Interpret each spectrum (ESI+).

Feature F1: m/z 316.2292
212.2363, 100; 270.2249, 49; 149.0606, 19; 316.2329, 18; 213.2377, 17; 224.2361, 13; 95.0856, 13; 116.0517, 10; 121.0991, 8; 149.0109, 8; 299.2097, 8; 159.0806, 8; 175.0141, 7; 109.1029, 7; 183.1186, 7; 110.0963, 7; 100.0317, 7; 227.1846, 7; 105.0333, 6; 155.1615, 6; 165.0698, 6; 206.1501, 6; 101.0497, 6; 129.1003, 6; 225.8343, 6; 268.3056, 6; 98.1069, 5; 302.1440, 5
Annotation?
By mass alone: 110.0963 C7H12N+, 95.0856 C7H11+. Ranked ion formulas (unconfirmed): C17H34NO2S+ 0.09. Elutes at 391 s.

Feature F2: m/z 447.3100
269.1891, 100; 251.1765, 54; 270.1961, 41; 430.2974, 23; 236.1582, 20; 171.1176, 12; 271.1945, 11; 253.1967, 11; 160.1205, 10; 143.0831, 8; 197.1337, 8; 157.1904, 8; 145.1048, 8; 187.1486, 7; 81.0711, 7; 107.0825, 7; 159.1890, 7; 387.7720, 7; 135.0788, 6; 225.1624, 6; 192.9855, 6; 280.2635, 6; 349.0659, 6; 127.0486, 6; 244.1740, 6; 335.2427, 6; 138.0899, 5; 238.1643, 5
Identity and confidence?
The ion is C27H43O5+. Elutes at 329 s.

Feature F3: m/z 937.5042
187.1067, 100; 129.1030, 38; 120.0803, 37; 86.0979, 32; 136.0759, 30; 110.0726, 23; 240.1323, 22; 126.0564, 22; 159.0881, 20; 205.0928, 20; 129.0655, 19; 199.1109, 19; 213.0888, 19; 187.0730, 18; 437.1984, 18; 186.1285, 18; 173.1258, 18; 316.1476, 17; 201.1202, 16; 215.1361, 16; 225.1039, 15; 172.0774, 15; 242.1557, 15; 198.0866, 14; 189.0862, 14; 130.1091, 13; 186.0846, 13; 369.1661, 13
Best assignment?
By mass alone: 136.0759 C8H10NO+, 129.0655 C5H9N2O2+, 120.0803 C8H10N+. Commonly read as 136.0759 (tyrosine immonium), 120.0803 (phenylalanine immonium), though other structures fit. Elutes at 345 s.

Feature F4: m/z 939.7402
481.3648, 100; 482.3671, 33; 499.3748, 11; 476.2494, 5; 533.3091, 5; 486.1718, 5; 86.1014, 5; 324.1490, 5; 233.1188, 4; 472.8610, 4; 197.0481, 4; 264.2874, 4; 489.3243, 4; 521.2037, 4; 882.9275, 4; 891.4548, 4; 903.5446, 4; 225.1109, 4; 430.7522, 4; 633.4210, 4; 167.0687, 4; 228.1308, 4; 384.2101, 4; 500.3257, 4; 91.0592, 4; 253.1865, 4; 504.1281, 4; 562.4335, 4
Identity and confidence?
Tentative composition C60H100NaO6+. (p = 0.56). Elutes at 441 s.
Fragment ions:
  499.3748 = C30H52NaO4+
  225.1109 = C12H17O4+

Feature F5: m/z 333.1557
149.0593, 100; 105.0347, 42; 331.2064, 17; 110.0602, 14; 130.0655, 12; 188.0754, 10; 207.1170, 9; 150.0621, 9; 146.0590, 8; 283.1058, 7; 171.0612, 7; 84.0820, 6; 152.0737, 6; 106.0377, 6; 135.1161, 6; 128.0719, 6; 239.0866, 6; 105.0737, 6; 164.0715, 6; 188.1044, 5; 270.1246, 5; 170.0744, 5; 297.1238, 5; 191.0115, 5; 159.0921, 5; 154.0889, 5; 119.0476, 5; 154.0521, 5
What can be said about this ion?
By mass alone: 135.1161 C10H15+, 130.0655 C9H8N+, 110.0602 C6H8NO+. Elutes at 92 s.

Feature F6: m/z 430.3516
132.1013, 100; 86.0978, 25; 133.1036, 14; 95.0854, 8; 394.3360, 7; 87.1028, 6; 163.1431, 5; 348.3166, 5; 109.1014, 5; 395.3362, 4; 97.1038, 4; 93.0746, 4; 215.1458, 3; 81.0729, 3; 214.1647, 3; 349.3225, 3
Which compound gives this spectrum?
Tentative composition C24H48NO5+. (p = 0.78). Elutes at 338 s.
Fragment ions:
  132.1013 = C6H14NO2+
  109.1014 = C8H13+
  95.0854 = C7H11+

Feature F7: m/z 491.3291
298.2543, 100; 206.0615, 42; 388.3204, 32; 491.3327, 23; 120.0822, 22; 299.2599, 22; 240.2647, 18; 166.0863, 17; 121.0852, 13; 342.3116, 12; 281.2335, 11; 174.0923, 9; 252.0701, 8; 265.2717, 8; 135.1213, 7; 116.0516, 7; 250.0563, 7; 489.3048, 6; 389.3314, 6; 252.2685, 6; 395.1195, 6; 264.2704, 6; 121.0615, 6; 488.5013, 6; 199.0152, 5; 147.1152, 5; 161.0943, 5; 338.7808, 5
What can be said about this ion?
Ion C28H47N2O3S+, likely [M+H]+ of C28H46N2O3S; structure open. Elutes at 525 s.

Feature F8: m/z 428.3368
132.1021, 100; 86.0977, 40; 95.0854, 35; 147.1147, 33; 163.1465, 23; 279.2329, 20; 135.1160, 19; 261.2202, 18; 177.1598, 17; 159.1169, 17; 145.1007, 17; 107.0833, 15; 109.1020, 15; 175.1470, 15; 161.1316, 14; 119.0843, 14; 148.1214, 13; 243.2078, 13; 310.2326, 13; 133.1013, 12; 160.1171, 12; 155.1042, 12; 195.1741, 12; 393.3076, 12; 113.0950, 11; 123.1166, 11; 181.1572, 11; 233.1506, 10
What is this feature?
Tentative composition C24H46NO5+. Elutes at 361 s.

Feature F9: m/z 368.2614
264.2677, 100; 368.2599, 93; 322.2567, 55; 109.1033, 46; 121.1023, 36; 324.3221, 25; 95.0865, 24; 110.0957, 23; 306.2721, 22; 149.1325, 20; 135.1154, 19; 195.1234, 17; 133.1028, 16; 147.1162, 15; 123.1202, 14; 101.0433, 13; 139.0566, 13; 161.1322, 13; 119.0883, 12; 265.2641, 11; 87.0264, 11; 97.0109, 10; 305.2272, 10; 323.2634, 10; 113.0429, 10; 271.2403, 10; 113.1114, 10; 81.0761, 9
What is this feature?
Tentative composition C21H38NO2S+. (p = 0.54). Elutes at 418 s.
Fragment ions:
  368.2599 = C21H38NO2S+ (precursor)
  322.2567 = C20H36NS+
  271.2403 = C20H31+
  264.2677 = C18H34N+
  161.1322 = C12H17+
  149.1325 = C11H17+
  147.1162 = C11H15+
  139.0566 = C8H11S+
  119.0883 = C6H15S+
  110.0957 = C7H12N+
  97.0109 = C5H5S+
  87.0264 = C4H7S+

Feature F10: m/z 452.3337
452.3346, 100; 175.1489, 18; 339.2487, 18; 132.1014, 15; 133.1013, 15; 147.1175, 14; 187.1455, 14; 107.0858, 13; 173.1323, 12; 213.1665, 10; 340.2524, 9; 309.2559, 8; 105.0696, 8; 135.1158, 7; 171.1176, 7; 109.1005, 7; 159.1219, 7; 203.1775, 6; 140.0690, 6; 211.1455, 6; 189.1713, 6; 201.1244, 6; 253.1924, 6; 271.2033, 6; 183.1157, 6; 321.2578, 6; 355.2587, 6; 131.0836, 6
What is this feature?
Tentative composition C24H47NNaO5+. Another ion of the same compound would help confirm this. (p = 0.76). Elutes at 339 s.
Fragment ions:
  452.3346 = C24H47NNaO5+ (precursor)
  339.2487 = C18H36NaO4+
  183.1157 = C14H15+
  173.1323 = C13H17+
  147.1175 = C11H15+
  135.1158 = C10H15+
  133.1013 = C10H13+
  132.1014 = C6H14NO2+
  109.1005 = C8H13+
  107.0858 = C8H11+
  105.0696 = C8H9+

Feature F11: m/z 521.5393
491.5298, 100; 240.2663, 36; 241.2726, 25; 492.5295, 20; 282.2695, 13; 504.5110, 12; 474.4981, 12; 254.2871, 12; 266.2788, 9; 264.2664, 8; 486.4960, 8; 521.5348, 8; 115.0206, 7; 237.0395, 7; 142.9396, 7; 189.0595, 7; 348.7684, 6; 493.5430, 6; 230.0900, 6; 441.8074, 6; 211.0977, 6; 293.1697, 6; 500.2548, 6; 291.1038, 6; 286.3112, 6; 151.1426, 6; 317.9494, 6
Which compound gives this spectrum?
Tentative composition C34H69N2O+. Elutes at 571 s.

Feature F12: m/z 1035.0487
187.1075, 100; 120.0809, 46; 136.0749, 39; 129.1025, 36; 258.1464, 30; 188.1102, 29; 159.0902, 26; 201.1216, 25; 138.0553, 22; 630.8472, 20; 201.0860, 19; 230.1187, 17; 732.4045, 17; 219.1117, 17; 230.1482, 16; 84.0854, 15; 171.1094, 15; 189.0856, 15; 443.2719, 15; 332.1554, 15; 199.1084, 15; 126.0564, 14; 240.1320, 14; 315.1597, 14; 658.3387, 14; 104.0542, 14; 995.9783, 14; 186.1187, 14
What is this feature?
By mass alone: 138.0553 C7H8NO2+, 129.1025 C6H13N2O+, 120.0809 C8H10N+. Commonly read as 120.0809 (phenylalanine immonium), though other structures fit. Elutes at 350 s.

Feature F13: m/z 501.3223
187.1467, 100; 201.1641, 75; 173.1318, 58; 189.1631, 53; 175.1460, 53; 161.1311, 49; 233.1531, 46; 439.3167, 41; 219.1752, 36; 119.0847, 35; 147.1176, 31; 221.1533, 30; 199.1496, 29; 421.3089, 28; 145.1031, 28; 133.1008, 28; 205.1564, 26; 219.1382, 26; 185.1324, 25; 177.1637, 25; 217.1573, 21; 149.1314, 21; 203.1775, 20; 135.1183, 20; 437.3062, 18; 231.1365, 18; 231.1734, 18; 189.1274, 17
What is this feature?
The ion is C30H45O6+. (p = 1.00). Elutes at 315 s.
Fragment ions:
  421.3089 = C29H41O2+
  233.1531 = C15H21O2+
  231.1734 = C16H23O+
  231.1365 = C15H19O2+
  221.1533 = C14H21O2+
  219.1382 = C14H19O2+
  217.1573 = C15H21O+
  201.1641 = C15H21+
  189.1631 = C14H21+
  189.1274 = C13H17O+
  185.1324 = C14H17+
  177.1637 = C13H21+
  173.1318 = C13H17+
  149.1314 = C11H17+
  133.1008 = C10H13+
  119.0847 = C9H11+

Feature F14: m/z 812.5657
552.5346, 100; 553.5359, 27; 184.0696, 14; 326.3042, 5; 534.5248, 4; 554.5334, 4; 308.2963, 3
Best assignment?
Ion C41H83NO12P+, likely [M+H]+ of C41H82NO12P; structure open. (p = 0.82). Elutes at 541 s.
Fragment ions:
  552.5346 = C35H70NO3+
  534.5248 = C35H68NO2+
  326.3042 = C20H40NO2+

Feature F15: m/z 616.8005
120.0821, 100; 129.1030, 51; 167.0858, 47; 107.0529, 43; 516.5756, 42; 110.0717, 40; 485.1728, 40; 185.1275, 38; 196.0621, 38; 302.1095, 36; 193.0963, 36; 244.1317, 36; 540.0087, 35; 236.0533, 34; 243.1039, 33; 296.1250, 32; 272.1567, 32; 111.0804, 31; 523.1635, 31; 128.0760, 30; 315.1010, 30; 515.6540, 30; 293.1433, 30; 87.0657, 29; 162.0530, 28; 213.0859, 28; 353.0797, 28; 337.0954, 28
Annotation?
By mass alone: 167.0858 C13H11+, 111.0804 C7H11O+. Elutes at 215 s.

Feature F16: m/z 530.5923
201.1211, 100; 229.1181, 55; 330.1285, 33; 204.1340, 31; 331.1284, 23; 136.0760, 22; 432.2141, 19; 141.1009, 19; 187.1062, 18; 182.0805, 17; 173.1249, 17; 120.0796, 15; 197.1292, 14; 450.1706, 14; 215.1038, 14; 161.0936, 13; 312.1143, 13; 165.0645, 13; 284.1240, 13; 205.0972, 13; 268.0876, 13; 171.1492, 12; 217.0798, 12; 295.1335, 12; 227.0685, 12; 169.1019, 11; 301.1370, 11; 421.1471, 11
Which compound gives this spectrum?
By mass alone: 171.1492 C9H19N2O+, 136.0760 C8H10NO+. Commonly read as 136.0760 (tyrosine immonium), though other structures fit. Elutes at 204 s.

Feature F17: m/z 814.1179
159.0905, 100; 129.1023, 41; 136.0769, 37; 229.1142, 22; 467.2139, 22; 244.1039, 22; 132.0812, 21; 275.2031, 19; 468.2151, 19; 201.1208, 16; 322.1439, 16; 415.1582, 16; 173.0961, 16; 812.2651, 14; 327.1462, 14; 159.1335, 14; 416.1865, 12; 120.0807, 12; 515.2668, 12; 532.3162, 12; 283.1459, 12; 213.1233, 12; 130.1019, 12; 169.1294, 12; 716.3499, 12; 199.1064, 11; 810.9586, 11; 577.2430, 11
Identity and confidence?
By mass alone: 132.0812 C9H10N+, 129.1023 C6H13N2O+, 120.0807 C8H10N+. Elutes at 222 s.

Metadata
Species: Mus musculus
Instrument: impact
Extract: methanol-water (1:1)
Health: healthy
Method: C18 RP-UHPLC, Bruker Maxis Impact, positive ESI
Material: caecum tissue
Dataset: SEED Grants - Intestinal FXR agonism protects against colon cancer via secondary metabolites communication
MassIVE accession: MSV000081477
